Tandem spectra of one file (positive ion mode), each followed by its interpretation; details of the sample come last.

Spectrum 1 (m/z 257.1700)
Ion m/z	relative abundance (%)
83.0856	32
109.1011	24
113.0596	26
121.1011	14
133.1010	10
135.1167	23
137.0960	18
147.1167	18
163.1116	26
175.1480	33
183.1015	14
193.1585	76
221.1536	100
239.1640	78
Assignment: Low-mass fragments fit 137.0960 C9H13O+, 135.1167 C10H15+, 121.1011 C9H13+, 109.1011 C8H13+, 83.0856 C6H11+. tR 8.4 min.

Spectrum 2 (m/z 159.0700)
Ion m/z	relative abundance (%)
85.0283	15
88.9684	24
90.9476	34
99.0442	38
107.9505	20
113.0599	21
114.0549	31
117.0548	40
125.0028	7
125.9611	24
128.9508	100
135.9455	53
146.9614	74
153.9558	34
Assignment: Likely inorganic or metal-containing ion. A better scan would help confirm this. Estimated probability 0.78. tR 4.0 min.

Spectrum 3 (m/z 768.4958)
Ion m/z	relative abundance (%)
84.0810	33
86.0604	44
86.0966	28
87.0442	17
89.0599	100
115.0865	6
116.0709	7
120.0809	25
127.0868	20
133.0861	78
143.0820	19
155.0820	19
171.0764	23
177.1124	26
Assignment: The ion is C34H74NO17+. A better scan would help confirm this. Estimated probability 0.92. tR 5.9 min.
Assigned peaks: 177.1124: C8H17O4+ | 133.0861: C6H13O3+ | 89.0599: C4H9O2+ | 87.0442: C4H7O2+

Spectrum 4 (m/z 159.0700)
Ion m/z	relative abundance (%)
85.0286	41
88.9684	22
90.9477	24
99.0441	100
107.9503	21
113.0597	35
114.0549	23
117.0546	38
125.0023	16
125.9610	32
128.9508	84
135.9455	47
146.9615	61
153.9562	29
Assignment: Likely inorganic or metal-containing ion. A better scan would help confirm this. Estimated probability 0.78. tR 3.8 min.

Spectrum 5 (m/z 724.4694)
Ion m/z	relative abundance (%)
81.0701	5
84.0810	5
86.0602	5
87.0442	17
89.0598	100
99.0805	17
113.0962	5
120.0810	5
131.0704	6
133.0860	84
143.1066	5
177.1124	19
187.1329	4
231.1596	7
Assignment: Best ion formula, uncertain: C32H70NO16+. Estimated probability 0.59. tR 5.8 min.
Assigned peaks: 231.1596: C12H23O4+ | 187.1329: C10H19O3+ | 177.1124: C8H17O4+ | 143.1066: C8H15O2+ | 133.0860: C6H13O3+ | 131.0704: C6H11O3+ | 113.0962: C7H13O+ | 99.0805: C6H11O+ | 89.0598: C4H9O2+ | 87.0442: C4H7O2+ | 81.0701: C6H9+
Ranked candidates for C32H66O16 [M+NH4]+: 0.11 OCCOCCOCCOCCOCCOCCOCCOCCCCOCCOCCOCCOCCOCCOCCOCCO (in silico) | 0.04 CCOCCOCCOCCOCCOCCOCCOCCOCCOCCOCCOCCOCCOCCOCCOCCO | 0.85 something else

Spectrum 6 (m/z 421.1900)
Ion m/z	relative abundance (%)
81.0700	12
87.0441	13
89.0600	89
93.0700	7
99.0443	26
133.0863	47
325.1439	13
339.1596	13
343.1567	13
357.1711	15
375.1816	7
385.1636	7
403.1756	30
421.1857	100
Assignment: Low-mass fragments fit 133.0863 C6H13O3+, 99.0443 C5H7O2+, 93.0700 C7H9+, 89.0600 C4H9O2+, 87.0441 C4H7O2+, 81.0700 C6H9+. tR 6.0 min.

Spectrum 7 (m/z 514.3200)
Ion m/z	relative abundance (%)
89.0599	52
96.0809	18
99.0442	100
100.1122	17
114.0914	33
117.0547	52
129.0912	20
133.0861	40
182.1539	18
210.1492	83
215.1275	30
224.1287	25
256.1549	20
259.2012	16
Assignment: Low-mass fragments fit 133.0861 C6H13O3+, 129.0912 C7H13O2+, 117.0547 C5H9O3+, 114.0914 C6H12NO+, 100.1122 C6H14N+, 99.0442 C5H7O2+, 96.0809 C6H10N+, 89.0599 C4H9O2+. tR 6.6 min.

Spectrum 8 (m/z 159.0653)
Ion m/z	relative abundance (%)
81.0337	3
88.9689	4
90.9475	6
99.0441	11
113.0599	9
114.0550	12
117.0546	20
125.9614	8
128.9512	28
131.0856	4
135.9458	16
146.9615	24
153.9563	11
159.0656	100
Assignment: C7H11O4+; most likely C7H10O4 as [M+H]+. No structure assigned. tR 4.5 min.

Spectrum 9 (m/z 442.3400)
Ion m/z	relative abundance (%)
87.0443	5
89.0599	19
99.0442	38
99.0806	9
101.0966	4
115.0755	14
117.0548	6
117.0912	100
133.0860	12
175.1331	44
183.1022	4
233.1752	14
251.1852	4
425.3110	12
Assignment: [M+NH4]+ of C21H44O8; a weak lead is PPG (7), CC(O)COC(C)COC(C)COC(C)COC(C)COC(C)COC(C)CO or something close to it. Estimated probability 0.56. tR 7.1 min.
Assigned peaks: 425.3110: C21H45O8+ (NH3 lost) | 233.1752: C12H25O4+ | 175.1331: C9H19O3+ | 133.0860: C6H13O3+ | 117.0912: C6H13O2+ | 117.0548: C5H9O3+ | 115.0755: C6H11O2+ | 101.0966: C6H13O+ | 99.0806: C6H11O+ | 99.0442: C5H7O2+ | 89.0599: C4H9O2+ | 87.0443: C4H7O2+
Ranked candidates for C21H44O8 [M+NH4]+: 0.08 PPG (7), CC(O)COC(C)COC(C)COC(C)COC(C)COC(C)COC(C)CO | 0.03 OCCCOCCCOCCCOCCCOCCCOCCCOCCCO | 0.89 something else

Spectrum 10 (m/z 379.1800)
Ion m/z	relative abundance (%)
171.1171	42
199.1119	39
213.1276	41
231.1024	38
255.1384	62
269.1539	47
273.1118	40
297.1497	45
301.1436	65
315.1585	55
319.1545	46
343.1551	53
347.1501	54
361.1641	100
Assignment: Reads as calcium adduct ion (CaC16H34NO4Cl+). Estimated probability 0.55. tR 6.7 min.

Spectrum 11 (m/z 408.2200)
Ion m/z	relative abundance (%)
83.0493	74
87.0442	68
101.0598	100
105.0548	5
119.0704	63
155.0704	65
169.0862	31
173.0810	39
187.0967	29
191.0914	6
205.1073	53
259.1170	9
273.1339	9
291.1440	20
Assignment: Low-mass fragments fit 173.0810 C8H13O4+, 155.0704 C8H11O3+, 119.0704 C5H11O3+, 101.0598 C5H9O2+, 87.0442 C4H7O2+, 83.0493 C5H7O+. tR 8.3 min.

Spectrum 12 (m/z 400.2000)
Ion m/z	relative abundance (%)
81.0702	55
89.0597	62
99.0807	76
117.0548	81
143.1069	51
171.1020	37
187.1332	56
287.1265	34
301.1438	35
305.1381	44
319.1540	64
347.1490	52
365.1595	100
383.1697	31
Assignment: Low-mass fragments fit 171.1020 C9H15O3+, 143.1069 C8H15O2+, 117.0548 C5H9O3+, 99.0807 C6H11O+, 89.0597 C4H9O2+, 81.0702 C6H9+. tR 5.5 min.

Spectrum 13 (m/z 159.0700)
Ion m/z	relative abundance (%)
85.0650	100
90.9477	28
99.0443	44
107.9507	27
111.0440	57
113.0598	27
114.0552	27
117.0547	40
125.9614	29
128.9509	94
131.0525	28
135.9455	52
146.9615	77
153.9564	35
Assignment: Likely inorganic or metal-containing ion. A better scan would help confirm this. Estimated probability 0.78. tR 3.9 min.

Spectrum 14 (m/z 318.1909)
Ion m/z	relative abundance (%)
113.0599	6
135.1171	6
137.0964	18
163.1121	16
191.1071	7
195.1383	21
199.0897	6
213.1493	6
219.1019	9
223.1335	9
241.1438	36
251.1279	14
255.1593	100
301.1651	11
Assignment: C15H28NO6+; most likely C15H24O6 as [M+NH4]+. No structure assigned. Estimated probability 0.82. tR 7.4 min.
Assigned peaks: 301.1651: C15H25O6+ (NH3 lost) | 255.1593: C14H23O4+ (CH5NO2 lost) | 251.1279: C14H19O4+ (CH9NO2 lost) | 241.1438: C13H21O4+ (C2H7NO2 lost) | 223.1335: C13H19O3+ (C2H9NO3 lost) | 219.1019: C13H15O3+ (C2H13NO3 lost) | 213.1493: C12H21O3+ (C3H7NO3 lost) | 195.1383: C12H19O2+ (C3H9NO4 lost) | 191.1071: C12H15O2+ (C3H13NO4 lost) | 163.1121: C11H15O+ (C4H13NO5 lost) | 137.0964: C9H13O+ (C6H15NO5 lost) | 135.1171: C10H15+ (C5H13NO6 lost) | 113.0599: C6H9O2+

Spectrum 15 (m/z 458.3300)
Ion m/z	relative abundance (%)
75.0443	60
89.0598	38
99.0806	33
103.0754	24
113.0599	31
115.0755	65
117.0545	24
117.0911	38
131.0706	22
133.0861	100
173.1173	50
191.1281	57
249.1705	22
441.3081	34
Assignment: Low-mass fragments fit 173.1173 C9H17O3+, 133.0861 C6H13O3+, 131.0706 C6H11O3+, 117.0911 C6H13O2+, 117.0545 C5H9O3+, 115.0755 C6H11O2+, 113.0599 C6H9O2+, 103.0754 C5H11O2+, 99.0806 C6H11O+, 89.0598 C4H9O2+, 75.0443 C3H7O2+. tR 5.8 min.

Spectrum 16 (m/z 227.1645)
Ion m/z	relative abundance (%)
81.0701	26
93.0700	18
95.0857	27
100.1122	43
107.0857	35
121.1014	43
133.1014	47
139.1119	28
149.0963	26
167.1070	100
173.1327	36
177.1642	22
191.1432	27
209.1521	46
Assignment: C13H23O3+; most likely C13H22O3 as [M+H]+. No structure assigned. Estimated probability 0.88. tR 8.2 min.
Assigned peaks: 191.1432: C13H19O+ (2 H2O lost) | 173.1327: C13H17+ (3 H2O lost) | 167.1070: C10H15O2+ (C3H8O lost) | 149.0963: C10H13O+ (C3H10O2 lost) | 139.1119: C9H15O+ (C4H8O2 lost) | 133.1014: C10H13+ (C3H10O3 lost) | 121.1014: C9H13+ (C4H10O3 lost) | 107.0857: C8H11+ (C5H12O3 lost) | 95.0857: C7H11+ (C6H12O3 lost) | 93.0700: C7H9+ (C6H14O3 lost) | 81.0701: C6H9+ (C7H14O3 lost)

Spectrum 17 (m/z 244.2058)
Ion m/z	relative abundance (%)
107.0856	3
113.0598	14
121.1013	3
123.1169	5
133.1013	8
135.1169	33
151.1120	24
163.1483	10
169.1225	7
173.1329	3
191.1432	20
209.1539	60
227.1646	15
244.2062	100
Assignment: Low-mass fragments fit 163.1483 C12H19+, 135.1169 C10H15+, 133.1013 C10H13+, 123.1169 C9H15+, 121.1013 C9H13+, 107.0856 C8H11+. tR 7.8 min.

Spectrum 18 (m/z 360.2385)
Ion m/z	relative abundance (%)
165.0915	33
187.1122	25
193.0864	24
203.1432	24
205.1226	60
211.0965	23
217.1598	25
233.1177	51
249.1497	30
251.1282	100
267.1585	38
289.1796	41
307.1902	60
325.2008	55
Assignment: C18H34NO6+; most likely C18H30O6 as [M+NH4]+. No structure assigned. Estimated probability 0.96. tR 5.6 min.
Assigned peaks: 325.2008: C18H29O5+ (H2O + NH3 lost) | 307.1902: C18H27O4+ (2 H2O + NH3 lost) | 289.1796: C18H25O3+ (H9NO3 lost) | 267.1585: C15H23O4+ (C3H11NO2 lost) | 249.1497: C15H21O3+ (C3H13NO3 lost) | 217.1598: C15H21O+ (C3H13NO5 lost) | 193.0864: C11H13O3+ (C7H21NO3 lost) | 187.1122: C13H15O+ (C5H19NO5 lost) | 165.0915: C10H13O2+ (C8H21NO4 lost)

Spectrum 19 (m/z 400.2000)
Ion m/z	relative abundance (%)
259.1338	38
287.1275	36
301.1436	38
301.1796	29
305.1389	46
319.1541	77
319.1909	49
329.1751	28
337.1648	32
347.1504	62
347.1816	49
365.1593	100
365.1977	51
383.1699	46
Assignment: No confident match or formula. tR 6.1 min.

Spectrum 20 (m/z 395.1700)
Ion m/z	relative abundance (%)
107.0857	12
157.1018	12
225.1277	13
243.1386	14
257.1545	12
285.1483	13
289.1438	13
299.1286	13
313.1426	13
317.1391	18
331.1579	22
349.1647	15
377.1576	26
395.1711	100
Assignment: C20H27O8+; most likely C20H26O8 as [M+H]+. No structure assigned. Estimated probability 0.85. tR 6.2 min.
Assigned peaks: 395.1711: precursor | 349.1647: C19H25O6+ (CH2O2 lost) | 317.1391: C18H21O5+ (C2H6O3 lost) | 313.1426: C19H21O4+ (CH6O4 lost) | 299.1286: C18H19O4+ (C2H8O4 lost) | 289.1438: C17H21O4+ (C3H6O4 lost) | 285.1483: C18H21O3+ (C2H6O5 lost) | 257.1545: C17H21O2+ (C3H6O6 lost) | 243.1386: C16H19O2+ (C4H8O6 lost) | 225.1277: C16H17O+ (C4H10O7 lost) | 157.1018: C12H13+ | 107.0857: C8H11+

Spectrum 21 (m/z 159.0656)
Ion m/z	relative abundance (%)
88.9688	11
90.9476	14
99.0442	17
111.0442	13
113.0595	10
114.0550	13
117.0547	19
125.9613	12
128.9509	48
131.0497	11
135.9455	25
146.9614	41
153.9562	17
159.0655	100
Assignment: C7H11O4+; most likely C7H10O4 as [M+H]+. No structure assigned. Some main peaks are unassigned, so the spectrum may be mixed. tR 3.9 min.

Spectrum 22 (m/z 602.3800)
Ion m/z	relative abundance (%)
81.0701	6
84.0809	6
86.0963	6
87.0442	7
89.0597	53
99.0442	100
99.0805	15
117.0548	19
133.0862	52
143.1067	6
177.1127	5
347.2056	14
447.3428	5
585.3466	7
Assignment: Formula candidates: C33H52N3O7+ 0.39. Low-mass fragments fit 143.1067 C8H15O2+, 133.0862 C6H13O3+, 117.0548 C5H9O3+, 99.0805 C6H11O+, 99.0442 C5H7O2+, 89.0597 C4H9O2+, 87.0442 C4H7O2+, 86.0963 C5H12N+, 84.0809 C5H10N+, 81.0701 C6H9+. tR 6.6 min.

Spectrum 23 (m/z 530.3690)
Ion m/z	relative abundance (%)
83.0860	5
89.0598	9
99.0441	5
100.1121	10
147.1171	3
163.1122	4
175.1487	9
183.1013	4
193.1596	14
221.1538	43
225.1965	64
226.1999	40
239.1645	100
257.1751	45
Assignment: C28H52NO8+; most likely C28H48O8 as [M+NH4]+. No structure assigned. Estimated probability 0.85. tR 8.5 min.
Assigned peaks: 257.1751: C14H25O4+ | 239.1645: C14H23O3+ | 221.1538: C14H21O2+ | 193.1596: C13H21O+ | 175.1487: C13H19+ | 163.1122: C11H15O+ | 99.0441: C5H7O2+ | 83.0860: C6H11+

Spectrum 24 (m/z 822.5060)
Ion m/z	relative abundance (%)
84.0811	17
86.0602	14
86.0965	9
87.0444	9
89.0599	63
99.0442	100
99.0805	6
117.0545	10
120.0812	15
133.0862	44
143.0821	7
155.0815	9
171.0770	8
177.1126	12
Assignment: Best ion formula, uncertain: C37H76NO18+. Estimated probability 0.59. tR 7.2 min.
Assigned peaks: 177.1126: C8H17O4+ | 133.0862: C6H13O3+ | 117.0545: C5H9O3+ | 99.0805: C6H11O+ | 99.0442: C5H7O2+ | 89.0599: C4H9O2+ | 87.0444: C4H7O2+

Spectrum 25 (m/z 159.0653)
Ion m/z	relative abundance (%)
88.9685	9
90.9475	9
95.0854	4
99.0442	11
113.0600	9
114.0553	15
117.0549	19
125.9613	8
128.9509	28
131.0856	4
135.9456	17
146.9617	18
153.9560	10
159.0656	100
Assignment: C7H11O4+; most likely C7H10O4 as [M+H]+. No structure assigned. tR 4.6 min.

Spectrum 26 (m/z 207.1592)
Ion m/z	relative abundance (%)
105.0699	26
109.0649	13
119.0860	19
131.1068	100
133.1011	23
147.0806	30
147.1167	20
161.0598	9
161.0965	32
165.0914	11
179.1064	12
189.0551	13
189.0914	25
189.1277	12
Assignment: C10H23O4+; most likely C10H22O4 as [M+H]+. No structure assigned. tR 4.7 min.

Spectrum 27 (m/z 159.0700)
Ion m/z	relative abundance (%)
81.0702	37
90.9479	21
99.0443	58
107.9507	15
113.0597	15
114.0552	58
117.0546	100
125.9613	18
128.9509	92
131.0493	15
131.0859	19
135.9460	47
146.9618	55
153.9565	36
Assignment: Likely inorganic or metal-containing ion. A better scan would help confirm this. Estimated probability 0.78. tR 5.2 min.

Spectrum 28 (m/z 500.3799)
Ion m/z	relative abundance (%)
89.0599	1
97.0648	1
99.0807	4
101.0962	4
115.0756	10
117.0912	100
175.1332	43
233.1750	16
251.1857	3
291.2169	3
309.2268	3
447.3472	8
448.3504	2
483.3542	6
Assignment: Likely PPG (8), CC(O)COC(C)COC(C)COC(C)COC(C)COC(C)COC(C)COC(C)CO (C24H50O9, [M+NH4]+). Estimated probability 0.77. tR 7.7 min.
Assigned peaks: 483.3542: C24H51O9+ (NH3 lost) | 233.1750: C12H25O4+ | 175.1332: C9H19O3+ | 117.0912: C6H13O2+ | 115.0756: C6H11O2+ | 99.0807: C6H11O+
Ranked candidates for C24H50O9 [M+NH4]+: 0.77 PPG (8), CC(O)COC(C)COC(C)COC(C)COC(C)COC(C)COC(C)COC(C)CO | 0.05 OCCCOCCCOCCCOCCCOCCCOCCCOCCCOCCCO | 0.04 CC(O)COC(C)COC(C)COC(C)COCC(C)OCC(C)OCC(C)OCC(C)O | 0.14 something else

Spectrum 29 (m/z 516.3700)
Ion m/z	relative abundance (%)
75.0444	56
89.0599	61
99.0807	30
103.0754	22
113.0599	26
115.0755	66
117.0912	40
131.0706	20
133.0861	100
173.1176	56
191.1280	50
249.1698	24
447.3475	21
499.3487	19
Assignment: Low-mass fragments fit 173.1176 C9H17O3+, 133.0861 C6H13O3+, 131.0706 C6H11O3+, 117.0912 C6H13O2+, 115.0755 C6H11O2+, 113.0599 C6H9O2+, 103.0754 C5H11O2+, 99.0807 C6H11O+, 89.0599 C4H9O2+, 75.0444 C3H7O2+. tR 6.5 min.

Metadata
Source given for the study: environmental samples
Instrument: Q Exactive
Setting: coral reef, Moorea
Material: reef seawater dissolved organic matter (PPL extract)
Extract: solid-phase extraction (PPL)
Project: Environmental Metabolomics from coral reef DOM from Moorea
